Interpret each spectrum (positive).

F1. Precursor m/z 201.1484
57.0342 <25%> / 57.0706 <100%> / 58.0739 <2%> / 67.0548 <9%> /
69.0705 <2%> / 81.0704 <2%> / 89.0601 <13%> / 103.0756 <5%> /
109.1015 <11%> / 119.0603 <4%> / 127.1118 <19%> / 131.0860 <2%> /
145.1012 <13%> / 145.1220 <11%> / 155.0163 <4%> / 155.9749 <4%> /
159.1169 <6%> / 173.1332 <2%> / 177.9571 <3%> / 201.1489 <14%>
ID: Small ions: 127.1118 C8H15O+, 109.1015 C8H13+, 89.0601 C4H9O2+, 67.0548 C5H7+, 57.0706 C4H9+, 57.0342 C3H5O+. tR 220 s.

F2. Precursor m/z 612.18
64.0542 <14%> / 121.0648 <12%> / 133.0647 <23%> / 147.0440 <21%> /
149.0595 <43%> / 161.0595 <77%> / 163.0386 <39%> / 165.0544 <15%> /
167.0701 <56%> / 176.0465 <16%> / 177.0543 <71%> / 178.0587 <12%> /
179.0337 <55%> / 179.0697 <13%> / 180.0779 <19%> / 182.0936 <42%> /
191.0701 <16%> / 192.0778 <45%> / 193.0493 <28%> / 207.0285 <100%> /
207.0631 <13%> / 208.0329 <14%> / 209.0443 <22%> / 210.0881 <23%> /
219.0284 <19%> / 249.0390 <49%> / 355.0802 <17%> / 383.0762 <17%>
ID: Ion C31H31O13+, likely [M+H]+ of C31H30O13; structure open. The selected precursor is its M+1 isotope peak. tR 197 s.

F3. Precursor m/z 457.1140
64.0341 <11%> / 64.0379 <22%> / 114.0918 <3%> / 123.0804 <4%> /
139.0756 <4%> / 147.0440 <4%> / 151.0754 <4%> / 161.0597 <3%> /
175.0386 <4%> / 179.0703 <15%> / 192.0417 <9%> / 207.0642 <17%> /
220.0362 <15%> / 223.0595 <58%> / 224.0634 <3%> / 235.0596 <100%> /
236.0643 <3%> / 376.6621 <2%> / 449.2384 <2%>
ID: Unassigned. tR 208 s.

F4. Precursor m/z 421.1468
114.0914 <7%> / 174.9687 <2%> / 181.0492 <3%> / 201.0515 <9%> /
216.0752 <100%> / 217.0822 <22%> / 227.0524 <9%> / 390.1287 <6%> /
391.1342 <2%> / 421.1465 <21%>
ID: Small ions: 114.0914 C6H12NO+. tR 195 s.

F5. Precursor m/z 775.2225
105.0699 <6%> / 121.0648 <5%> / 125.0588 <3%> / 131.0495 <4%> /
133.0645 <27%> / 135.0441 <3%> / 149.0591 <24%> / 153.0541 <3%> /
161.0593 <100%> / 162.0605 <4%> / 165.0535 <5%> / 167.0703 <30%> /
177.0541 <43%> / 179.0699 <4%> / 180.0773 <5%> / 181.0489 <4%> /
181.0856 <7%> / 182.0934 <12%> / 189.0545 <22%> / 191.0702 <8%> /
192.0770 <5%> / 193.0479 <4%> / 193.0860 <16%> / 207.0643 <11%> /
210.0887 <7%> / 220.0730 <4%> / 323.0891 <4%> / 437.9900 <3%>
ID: Small ions: 121.0648 C8H9O+, 105.0699 C8H9+. tR 212 s.

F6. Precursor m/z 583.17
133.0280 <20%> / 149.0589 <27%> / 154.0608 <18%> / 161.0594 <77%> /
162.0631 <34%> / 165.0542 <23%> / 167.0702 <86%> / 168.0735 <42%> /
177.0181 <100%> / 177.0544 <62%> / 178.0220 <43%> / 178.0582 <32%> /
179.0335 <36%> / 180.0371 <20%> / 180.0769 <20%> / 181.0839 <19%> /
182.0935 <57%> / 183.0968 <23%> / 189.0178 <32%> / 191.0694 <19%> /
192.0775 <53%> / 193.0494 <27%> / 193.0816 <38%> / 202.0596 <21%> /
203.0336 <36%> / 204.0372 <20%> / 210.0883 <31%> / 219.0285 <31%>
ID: Small ions: 154.0608 C6H8N3O2+. tR 197 s.

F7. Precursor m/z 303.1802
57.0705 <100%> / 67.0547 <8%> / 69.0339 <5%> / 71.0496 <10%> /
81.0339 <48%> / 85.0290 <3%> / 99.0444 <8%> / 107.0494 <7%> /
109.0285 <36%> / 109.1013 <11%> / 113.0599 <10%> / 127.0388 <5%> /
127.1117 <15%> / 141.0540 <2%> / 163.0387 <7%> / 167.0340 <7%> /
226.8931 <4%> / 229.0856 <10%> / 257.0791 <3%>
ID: Small ions: 113.0599 C6H9O2+, 109.1013 C8H13+, 99.0444 C5H7O2+, 81.0339 C5H5O+, 71.0496 C4H7O+, 67.0547 C5H7+, 57.0705 C4H9+. tR 206 s.

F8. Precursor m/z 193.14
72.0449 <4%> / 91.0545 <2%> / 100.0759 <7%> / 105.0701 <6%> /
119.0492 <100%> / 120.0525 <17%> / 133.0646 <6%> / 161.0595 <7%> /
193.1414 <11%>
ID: No confident match or formula. tR 225 s.

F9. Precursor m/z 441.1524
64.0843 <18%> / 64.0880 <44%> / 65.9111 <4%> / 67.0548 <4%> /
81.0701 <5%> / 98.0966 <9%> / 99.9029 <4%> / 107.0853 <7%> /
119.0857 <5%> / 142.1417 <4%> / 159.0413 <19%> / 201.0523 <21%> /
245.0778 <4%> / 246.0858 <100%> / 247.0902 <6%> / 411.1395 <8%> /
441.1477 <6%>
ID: Small ions: 119.0857 C9H11+, 107.0853 C8H11+, 98.0966 C6H12N+. tR 209 s.

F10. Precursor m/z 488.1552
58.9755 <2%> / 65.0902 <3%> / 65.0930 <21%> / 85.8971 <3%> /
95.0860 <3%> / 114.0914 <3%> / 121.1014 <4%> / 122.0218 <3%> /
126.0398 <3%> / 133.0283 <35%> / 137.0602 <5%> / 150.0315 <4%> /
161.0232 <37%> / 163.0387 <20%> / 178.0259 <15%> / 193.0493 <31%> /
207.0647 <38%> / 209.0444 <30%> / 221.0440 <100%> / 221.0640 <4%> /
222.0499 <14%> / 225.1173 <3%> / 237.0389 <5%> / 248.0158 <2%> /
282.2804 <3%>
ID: Unassigned. tR 203 s.

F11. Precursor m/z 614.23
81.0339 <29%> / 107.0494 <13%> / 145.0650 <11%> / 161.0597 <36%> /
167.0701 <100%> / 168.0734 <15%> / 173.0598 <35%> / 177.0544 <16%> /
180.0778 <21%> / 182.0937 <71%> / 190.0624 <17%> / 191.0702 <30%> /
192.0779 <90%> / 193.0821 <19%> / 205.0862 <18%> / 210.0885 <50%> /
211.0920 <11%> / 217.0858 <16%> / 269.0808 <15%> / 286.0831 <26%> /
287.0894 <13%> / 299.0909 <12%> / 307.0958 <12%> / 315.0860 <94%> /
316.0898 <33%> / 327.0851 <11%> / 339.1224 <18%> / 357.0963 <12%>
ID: Ion formula probably C32H37O12+. The selected precursor is its M+1 isotope peak. tR 201 s.

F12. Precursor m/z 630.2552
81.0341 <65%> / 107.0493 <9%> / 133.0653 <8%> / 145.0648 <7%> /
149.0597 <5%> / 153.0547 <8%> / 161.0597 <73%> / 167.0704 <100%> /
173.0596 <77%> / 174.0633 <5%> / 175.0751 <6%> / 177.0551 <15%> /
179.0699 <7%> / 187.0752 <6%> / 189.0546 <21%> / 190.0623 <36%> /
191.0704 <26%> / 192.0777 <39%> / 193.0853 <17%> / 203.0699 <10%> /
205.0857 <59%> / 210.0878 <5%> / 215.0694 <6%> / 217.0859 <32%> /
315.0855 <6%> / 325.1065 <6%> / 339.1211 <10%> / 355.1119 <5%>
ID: Small ions: 153.0547 C8H9O3+, 107.0493 C7H7O+, 81.0341 C5H5O+. tR 202 s.

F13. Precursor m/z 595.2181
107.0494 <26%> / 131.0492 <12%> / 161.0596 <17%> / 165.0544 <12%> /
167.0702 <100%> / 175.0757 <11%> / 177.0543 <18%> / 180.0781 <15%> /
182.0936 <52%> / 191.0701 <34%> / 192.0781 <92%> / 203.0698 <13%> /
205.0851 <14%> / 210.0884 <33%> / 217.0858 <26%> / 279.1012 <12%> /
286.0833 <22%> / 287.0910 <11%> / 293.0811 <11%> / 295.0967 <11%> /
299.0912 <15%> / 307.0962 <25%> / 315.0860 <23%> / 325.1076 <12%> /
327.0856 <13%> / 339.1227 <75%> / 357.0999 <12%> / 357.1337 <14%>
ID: Small ions: 107.0494 C7H7O+. tR 201 s.

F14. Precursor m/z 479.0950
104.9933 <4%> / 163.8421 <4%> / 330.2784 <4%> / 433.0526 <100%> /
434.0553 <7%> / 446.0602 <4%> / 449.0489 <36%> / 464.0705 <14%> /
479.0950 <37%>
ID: Unassigned. tR 207 s.

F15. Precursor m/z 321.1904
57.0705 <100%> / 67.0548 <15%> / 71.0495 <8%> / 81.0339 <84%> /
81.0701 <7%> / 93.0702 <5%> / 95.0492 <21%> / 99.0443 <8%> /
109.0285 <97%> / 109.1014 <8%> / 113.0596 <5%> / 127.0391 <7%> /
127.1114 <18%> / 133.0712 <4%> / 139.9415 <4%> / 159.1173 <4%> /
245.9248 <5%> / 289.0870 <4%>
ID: Small ions: 109.1014 C8H13+, 109.0285 C6H5O2+, 99.0443 C5H7O2+, 95.0492 C6H7O+, 81.0701 C6H9+, 81.0339 C5H5O+, 71.0495 C4H7O+, 67.0548 C5H7+, 57.0705 C4H9+. tR 206 s.

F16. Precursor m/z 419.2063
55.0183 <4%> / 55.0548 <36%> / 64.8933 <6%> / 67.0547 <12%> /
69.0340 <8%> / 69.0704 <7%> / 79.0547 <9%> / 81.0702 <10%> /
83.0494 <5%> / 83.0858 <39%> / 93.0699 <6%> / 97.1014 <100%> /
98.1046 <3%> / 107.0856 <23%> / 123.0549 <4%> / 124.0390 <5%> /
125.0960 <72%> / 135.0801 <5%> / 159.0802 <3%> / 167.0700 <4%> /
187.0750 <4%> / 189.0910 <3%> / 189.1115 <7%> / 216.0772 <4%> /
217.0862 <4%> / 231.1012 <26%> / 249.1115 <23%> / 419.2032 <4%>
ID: Small ions: 107.0856 C8H11+, 97.1014 C7H13+, 93.0699 C7H9+, 83.0858 C6H11+, 83.0494 C5H7O+, 81.0702 C6H9+, 79.0547 C6H7+, 69.0704 C5H9+, 69.0340 C4H5O+, 67.0547 C5H7+, 55.0548 C4H7+. tR 208 s.

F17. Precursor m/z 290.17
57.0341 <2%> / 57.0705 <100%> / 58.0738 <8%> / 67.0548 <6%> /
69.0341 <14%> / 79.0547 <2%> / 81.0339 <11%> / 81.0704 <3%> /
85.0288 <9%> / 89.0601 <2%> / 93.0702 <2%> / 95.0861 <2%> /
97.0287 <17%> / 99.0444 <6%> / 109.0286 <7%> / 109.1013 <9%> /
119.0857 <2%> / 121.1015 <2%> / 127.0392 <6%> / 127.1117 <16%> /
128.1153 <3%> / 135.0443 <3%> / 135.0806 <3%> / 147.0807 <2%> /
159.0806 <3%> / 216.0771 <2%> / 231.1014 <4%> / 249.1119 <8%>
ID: Small ions: 127.0392 C6H7O3+, 109.1013 C8H13+, 99.0444 C5H7O2+, 97.0287 C5H5O2+, 85.0288 C4H5O2+, 81.0339 C5H5O+, 69.0341 C4H5O+, 67.0548 C5H7+, 57.0705 C4H9+. tR 196 s.

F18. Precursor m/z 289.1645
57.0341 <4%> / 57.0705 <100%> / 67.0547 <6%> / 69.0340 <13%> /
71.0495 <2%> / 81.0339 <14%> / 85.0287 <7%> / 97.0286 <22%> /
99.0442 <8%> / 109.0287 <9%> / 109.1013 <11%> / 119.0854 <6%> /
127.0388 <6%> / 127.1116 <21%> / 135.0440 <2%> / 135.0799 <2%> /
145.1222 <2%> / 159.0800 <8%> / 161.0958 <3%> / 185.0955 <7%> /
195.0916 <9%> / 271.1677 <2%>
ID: Small ions: 109.1013 C8H13+, 99.0442 C5H7O2+, 97.0286 C5H5O2+, 85.0287 C4H5O2+, 81.0339 C5H5O+, 69.0340 C4H5O+, 67.0547 C5H7+, 57.0705 C4H9+. tR 194 s.

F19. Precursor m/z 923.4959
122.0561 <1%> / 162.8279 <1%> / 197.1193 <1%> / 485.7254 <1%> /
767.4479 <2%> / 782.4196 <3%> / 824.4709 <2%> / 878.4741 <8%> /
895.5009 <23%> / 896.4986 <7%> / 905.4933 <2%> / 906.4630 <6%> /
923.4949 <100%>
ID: Not annotated. tR 192 s.

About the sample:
Source: Euphorbiaceae
Acquired on: Q-Exactive Plus
Study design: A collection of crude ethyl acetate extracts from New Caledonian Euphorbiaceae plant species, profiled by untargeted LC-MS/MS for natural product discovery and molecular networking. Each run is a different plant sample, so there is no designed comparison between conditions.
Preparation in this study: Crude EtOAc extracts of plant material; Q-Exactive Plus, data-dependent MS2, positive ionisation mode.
Sample: material: plant crude extract; setting: New Caledonia; method: Q-Exactive Plus, ddMS2, positive mode; extract: ethyl acetate
Dataset: New Caledonian Euphorbiaceae part1
Tags: euphorbiaceae, new-caledonia
